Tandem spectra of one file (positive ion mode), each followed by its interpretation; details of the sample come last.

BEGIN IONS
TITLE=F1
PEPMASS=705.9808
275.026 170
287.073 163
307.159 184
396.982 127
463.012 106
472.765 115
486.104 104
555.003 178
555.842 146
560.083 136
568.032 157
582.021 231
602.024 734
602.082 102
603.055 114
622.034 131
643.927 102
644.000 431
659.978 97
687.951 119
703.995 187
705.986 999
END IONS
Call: Precursor loses CH2O2 to 659.978. RT 1.1 min.

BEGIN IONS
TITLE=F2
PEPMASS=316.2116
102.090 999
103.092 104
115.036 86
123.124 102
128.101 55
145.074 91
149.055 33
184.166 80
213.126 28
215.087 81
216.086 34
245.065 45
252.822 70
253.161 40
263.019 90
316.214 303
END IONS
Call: Best ion formula, uncertain: C16H30NO5+. This scan alone may not settle the call. RT 2.3 min.
Peaks: 316.214 C16H30NO5+ precursor; 102.090 C5H12NO+

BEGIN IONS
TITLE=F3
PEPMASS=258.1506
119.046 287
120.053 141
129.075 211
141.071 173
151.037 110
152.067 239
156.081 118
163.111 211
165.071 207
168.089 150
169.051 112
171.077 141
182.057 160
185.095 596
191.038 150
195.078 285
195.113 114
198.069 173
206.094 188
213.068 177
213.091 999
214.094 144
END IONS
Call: Composition C16H20NO2+; not identified further. This scan alone may not settle the call. Some main peaks are unassigned, so the spectrum may be mixed. RT 3.0 min.

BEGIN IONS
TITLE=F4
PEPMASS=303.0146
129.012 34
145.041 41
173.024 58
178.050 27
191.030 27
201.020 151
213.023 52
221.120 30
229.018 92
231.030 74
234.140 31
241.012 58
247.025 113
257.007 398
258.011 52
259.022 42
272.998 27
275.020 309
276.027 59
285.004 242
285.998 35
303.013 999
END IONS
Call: [M+H]+ of C14H6O8; best candidate, uncertain: Ellagic acid, O=c1oc2c(O)c(O)cc3c(=O)oc4c(O)c(O)cc1c4c23. This scan alone may not settle the call. RT 3.1 min.
Structure candidates for C14H6O8 [M+H]+, most likely first: Ellagic acid, O=c1oc2c(O)c(O)cc3c(=O)oc4c(O)c(O)cc1c4c23 0.51; not listed 0.49
Peaks: 303.013 C14H7O8+ precursor; 275.020 C13H7O7+ (loss of CO); 247.025 C12H7O6+ (loss of C2O2); 231.030 C12H7O5+ (loss of C2O3)

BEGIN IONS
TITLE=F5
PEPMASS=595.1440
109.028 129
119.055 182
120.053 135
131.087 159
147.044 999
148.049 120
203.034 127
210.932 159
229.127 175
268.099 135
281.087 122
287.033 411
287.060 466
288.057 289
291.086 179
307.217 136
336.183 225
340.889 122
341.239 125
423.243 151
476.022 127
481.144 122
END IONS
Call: Tentatively Tiliroside, O=C(C=Cc1ccc(O)cc1)OCC1OC(Oc2c(-c3ccc(O)cc3)oc3cc(O)cc(O)c3c2=O)C(O)C(O)C1O or a related isomer (C30H26O13, [M+H]+). RT 3.9 min.
Peaks: 291.086 C15H15O6+; 287.060 C8H15O11+; 281.087 C10H17O9+; 203.034 C11H7O4+; 147.044 C9H7O2+; 131.087 C10H11+; 109.028 C6H5O2+

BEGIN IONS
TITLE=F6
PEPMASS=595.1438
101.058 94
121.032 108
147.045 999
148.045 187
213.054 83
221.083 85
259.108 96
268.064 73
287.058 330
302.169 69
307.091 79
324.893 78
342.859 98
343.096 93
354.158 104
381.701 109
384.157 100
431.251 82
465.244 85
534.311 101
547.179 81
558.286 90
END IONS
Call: Tentatively Tiliroside, O=C(C=Cc1ccc(O)cc1)OCC1OC(Oc2c(-c3ccc(O)cc3)oc3cc(O)cc(O)c3c2=O)C(O)C(O)C1O or a related isomer (C30H26O13, [M+H]+). Class: Flavonoids. RT 3.9 min.
Peaks: 343.096 C22H15O4+; 287.058 C15H11O6+; 213.054 C13H9O3+; 147.045 C9H7O2+

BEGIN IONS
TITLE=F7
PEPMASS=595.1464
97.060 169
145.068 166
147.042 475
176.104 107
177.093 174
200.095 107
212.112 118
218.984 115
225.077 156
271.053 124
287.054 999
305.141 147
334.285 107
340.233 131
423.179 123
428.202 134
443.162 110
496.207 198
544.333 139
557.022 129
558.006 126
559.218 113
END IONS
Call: Composition C30H27O13+; not identified further. This scan alone may not settle the call. Some main peaks are unassigned, so the spectrum may be mixed. RT 4.0 min.

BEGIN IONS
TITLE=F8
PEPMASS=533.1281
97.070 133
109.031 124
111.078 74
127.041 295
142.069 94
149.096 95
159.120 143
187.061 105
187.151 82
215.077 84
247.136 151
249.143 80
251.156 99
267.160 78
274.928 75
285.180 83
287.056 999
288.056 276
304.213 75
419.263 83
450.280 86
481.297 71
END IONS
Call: Ion C25H25O13+, likely [M+H]+ of C25H24O13; structure open. Class: Flavonoids. RT 4.1 min.
Peaks: 287.056 C15H11O6+; 215.077 C6H15O8+; 187.061 C8H11O5+; 149.096 C10H13O+

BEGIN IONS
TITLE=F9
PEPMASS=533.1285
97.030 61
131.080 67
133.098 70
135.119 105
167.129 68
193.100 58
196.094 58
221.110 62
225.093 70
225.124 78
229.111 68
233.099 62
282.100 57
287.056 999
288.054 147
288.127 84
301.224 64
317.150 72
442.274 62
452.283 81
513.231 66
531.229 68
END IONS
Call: Best ion formula, uncertain: C25H25O13+. This scan alone may not settle the call. RT 4.1 min.
Peaks: 287.056 C15H11O6+; 97.030 C5H5O2+

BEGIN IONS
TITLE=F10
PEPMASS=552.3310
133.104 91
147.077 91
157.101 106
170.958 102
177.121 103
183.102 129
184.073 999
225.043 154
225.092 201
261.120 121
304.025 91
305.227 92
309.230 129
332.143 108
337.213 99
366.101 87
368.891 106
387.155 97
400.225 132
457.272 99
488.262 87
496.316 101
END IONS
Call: By mass alone: 157.101 C12H13+. RT 4.4 min.

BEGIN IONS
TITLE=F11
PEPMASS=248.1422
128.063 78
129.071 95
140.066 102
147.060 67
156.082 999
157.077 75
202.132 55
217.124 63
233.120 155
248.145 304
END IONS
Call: Best ion formula, uncertain: C18H18N+. RT 4.6 min.
Peaks: 248.145 C18H18N+ precursor; 233.120 C17H15N+•; 156.082 C11H10N+ (loss of C7H8); 129.071 C10H9+ (loss of C8H9N)

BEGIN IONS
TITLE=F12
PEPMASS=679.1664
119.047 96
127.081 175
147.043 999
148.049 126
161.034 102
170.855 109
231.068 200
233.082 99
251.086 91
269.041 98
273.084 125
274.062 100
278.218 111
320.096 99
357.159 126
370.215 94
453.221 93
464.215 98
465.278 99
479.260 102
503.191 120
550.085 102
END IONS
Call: Best ion formula, uncertain: C34H31O15+. This scan alone may not settle the call. RT 4.7 min.

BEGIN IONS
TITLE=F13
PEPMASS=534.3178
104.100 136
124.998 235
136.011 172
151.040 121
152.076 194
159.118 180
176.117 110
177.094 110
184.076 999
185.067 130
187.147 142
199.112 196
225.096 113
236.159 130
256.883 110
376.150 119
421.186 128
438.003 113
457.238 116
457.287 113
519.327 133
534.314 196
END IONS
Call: Best ion formula, uncertain: C26H49NO8P+. Class: Glycerophospholipids. RT 5.0 min.
Peaks: 534.314 C26H49NO8P+ precursor; 457.238 C23H38O7P+ (loss of C3H11NO); 421.186 C18H32NO8P+•; 376.150 C16H27NO7P+ (loss of C10H22O); 199.112 C14H15O+; 187.147 C14H19+; 185.067 C8H11NO4+•; 184.076 C12H10NO+; 159.118 C12H15+; 151.040 C8H7O3+

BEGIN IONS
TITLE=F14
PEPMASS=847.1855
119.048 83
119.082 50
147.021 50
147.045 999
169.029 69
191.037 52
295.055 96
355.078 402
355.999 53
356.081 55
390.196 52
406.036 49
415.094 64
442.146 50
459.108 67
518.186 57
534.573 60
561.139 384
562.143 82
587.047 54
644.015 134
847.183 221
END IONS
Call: Tentatively CC(=O)OC1C(COC(=O)C=Cc2ccc(O)cc2)OC(Oc2c(-c3ccc(O)cc3)oc3cc(O)cc(O)c3c2=O)C(OC(=O)C=Cc2ccc(O)cc2)C1OC(C)=O or a related isomer (C43H36O17, [M+Na]+). Class: Flavonoids. RT 5.3 min.
Structure candidates for C43H36O17 [M+Na]+, most likely first: CC(=O)OC1C(COC(=O)C=Cc2ccc(O)cc2)OC(Oc2c(-c3ccc(O)cc3)oc3cc(O)cc(O)c3c2=O)C(OC(=O)C=Cc2ccc(O)cc2)C1OC(C)=O 0.31; CC(=O)OC1C(Oc2c(-c3ccc(O)cc3)oc3cc(O)cc(O)c3c2=O)OC(COC(=O)C=Cc2ccc(O)cc2)C(OC(=O)C=Cc2ccc(O)cc2)C1OC(C)=O 0.25; CC(=O)OCC1OC(Oc2c(-c3ccc(O)cc3)oc3cc(O)cc(O)c3c2=O)C(OC(=O)C=Cc2ccc(O)cc2)C(OC(C)=O)C1OC(=O)C=Cc1ccc(O)cc1 0.10; not listed 0.34
Peaks: 847.183 C43H36NaO17+ precursor; 147.045 C9H7O2+

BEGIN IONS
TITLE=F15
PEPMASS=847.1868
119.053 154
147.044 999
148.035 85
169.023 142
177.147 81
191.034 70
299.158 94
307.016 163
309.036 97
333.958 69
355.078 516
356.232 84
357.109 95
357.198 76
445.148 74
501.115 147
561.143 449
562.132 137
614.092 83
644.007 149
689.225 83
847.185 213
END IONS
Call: Tentatively CC(=O)OC1C(COC(=O)C=Cc2ccc(O)cc2)OC(Oc2c(-c3ccc(O)cc3)oc3cc(O)cc(O)c3c2=O)C(OC(=O)C=Cc2ccc(O)cc2)C1OC(C)=O or a related isomer (C43H36O17, [M+Na]+). Class: Flavonoids. This scan alone may not settle the call. RT 5.3 min.
Structure candidates for C43H36O17 [M+Na]+, most likely first: CC(=O)OC1C(COC(=O)C=Cc2ccc(O)cc2)OC(Oc2c(-c3ccc(O)cc3)oc3cc(O)cc(O)c3c2=O)C(OC(=O)C=Cc2ccc(O)cc2)C1OC(C)=O 0.28; CC(=O)OC1C(Oc2c(-c3ccc(O)cc3)oc3cc(O)cc(O)c3c2=O)OC(COC(=O)C=Cc2ccc(O)cc2)C(OC(=O)C=Cc2ccc(O)cc2)C1OC(C)=O 0.22; CC(=O)OCC1OC(Oc2c(-c3ccc(O)cc3)oc3cc(O)cc(O)c3c2=O)C(OC(=O)C=Cc2ccc(O)cc2)C(OC(C)=O)C1OC(=O)C=Cc1ccc(O)cc1 0.09; not listed 0.41
Peaks: 847.185 C43H36NaO17+ precursor; 357.109 C21H18NaO4+; 191.034 C10H7O4+; 147.044 C9H7O2+

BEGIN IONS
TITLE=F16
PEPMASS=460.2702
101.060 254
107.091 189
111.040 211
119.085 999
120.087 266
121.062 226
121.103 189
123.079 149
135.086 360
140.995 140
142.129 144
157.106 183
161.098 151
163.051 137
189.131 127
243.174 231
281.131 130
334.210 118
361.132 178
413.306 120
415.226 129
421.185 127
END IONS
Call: Best ion formula, uncertain: C26H38NO6+. This scan alone may not settle the call. Some main peaks are unassigned, so the spectrum may be mixed. RT 5.4 min.

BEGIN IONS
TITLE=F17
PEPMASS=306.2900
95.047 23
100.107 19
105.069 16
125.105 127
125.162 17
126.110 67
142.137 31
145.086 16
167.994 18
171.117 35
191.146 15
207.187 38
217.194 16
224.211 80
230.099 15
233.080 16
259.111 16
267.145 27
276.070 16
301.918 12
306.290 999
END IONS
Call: Best ion formula, uncertain: C19H36N3+. RT 5.5 min.

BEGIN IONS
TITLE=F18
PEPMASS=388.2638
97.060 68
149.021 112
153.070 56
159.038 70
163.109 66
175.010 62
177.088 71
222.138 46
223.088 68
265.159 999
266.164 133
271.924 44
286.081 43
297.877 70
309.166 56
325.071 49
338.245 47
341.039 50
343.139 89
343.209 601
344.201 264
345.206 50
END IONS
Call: Ion C27H34NO+, likely [M+H]+ of C27H33NO; structure open. This scan alone may not settle the call. RT 5.5 min.
Structure candidates for C27H33NO [M+H]+, most likely first: CN(C)Cc1cc(C(C)(C)c2ccccc2)cc(C(C)(C)c2ccccc2)c1O (in silico) 0.11; CN(C)Cc1cc(C(C)(C)c2ccccc2)c(O)c(C(C)(C)c2ccccc2)c1 (in silico) 0.03; not listed 0.86
Peaks: 344.201 C24H26NO+ (loss of C3H8); 265.159 C19H21O+ (loss of C8H13N); 153.070 C12H9+

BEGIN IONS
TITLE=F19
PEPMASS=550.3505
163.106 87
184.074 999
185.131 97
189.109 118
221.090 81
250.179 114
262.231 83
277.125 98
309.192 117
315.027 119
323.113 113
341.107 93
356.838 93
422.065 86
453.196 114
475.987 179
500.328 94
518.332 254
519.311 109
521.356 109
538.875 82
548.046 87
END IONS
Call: Best ion formula, uncertain: C27H53NO8P+. Class: Glycerophospholipids. RT 5.5 min.
Peaks: 519.311 C26H48O8P+ (loss of CH5N); 250.179 C15H24NO2+; 184.074 C5H15NO4P+

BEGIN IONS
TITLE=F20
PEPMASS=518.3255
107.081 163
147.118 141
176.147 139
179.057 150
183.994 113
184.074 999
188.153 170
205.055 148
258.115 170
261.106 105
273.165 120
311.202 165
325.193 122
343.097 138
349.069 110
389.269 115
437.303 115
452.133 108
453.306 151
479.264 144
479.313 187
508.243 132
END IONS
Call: Tentatively the lipid LPC 18:3 (C26H48NO7P, [M+H]+). This scan alone may not settle the call. RT 5.6 min.
Peaks: 479.313 C24H48O7P+ (loss of C2HN); 437.303 C22H46O6P+ (loss of C4H3NO); 389.269 C24H37O4+ (loss of C2H12NO3P); 325.193 C18H30O3P+ (loss of C8H19NO4); 273.165 C21H21+; 258.115 C15H16NO3+; 184.074 C5H15NO4P+; 179.057 C9H9NO3+•; 147.118 C11H15+

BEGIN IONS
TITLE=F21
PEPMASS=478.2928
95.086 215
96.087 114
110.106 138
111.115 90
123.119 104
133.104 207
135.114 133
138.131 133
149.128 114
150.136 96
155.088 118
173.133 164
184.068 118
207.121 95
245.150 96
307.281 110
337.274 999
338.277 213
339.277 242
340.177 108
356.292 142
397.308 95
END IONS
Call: Composition C23H45NO7P+; not identified further. This scan alone may not settle the call. RT 5.7 min.

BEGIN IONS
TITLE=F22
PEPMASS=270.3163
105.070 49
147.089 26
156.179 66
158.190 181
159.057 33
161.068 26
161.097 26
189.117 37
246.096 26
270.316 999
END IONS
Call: Best ion formula, uncertain: C18H40N+. RT 5.8 min.

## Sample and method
Source: Trachymyrmex septentrionalis fungus garden (with Leucoagaricus fungus)
MS platform: maXis
Latitude and longitude as deposited: 40.89 N, 72.82 W
Material: fungus garden
Extract: dichloromethane-methanol 2:1
Setting: New York (colony collection site)
Method: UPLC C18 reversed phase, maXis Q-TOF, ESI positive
Health: healthy
Title: Fungus-growing T. septentrionalis Gardens Extracts LC-MS/MS
